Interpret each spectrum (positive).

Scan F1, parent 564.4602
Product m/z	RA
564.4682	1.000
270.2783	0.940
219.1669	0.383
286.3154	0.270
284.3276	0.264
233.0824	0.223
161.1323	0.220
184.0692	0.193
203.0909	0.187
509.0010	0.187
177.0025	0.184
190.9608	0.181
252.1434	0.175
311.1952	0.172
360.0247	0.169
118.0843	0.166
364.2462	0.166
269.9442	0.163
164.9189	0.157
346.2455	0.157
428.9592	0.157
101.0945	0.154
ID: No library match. No confident formula. Small ions: 161.1323 C12H17+. RT = 452 s

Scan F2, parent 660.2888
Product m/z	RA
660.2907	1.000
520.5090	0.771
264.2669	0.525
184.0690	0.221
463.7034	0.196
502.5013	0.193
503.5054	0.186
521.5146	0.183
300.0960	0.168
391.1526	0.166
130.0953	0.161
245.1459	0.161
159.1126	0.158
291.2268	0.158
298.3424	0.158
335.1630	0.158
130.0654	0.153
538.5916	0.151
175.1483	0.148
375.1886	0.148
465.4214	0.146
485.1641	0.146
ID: Best ion formula, uncertain: C38H43N3NaO4S+. A better scan would help confirm this. RT = 473 s

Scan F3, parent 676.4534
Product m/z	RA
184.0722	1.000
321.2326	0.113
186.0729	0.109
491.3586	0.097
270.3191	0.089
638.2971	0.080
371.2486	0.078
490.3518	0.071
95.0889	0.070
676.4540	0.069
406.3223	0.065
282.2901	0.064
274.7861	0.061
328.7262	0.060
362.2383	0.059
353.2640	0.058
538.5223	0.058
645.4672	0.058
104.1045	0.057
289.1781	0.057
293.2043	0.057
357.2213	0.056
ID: Best ion formula, uncertain: C35H67NO9P+. Class: Glycerophospholipids. Confidence 0.74. RT = 451 s.
Peak formulas, by exact mass: 289.1781 C18H25O3+ | 357.2213 C26H29O+ | 676.4540 precursor

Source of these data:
Species named by the depositors: Pseudomonas aeruginosa group
Mass spectrometer: maXis
Setting: pH 85
Material: sputum culture in artificial CF medium
Project: WinCF pH Experiments
Repository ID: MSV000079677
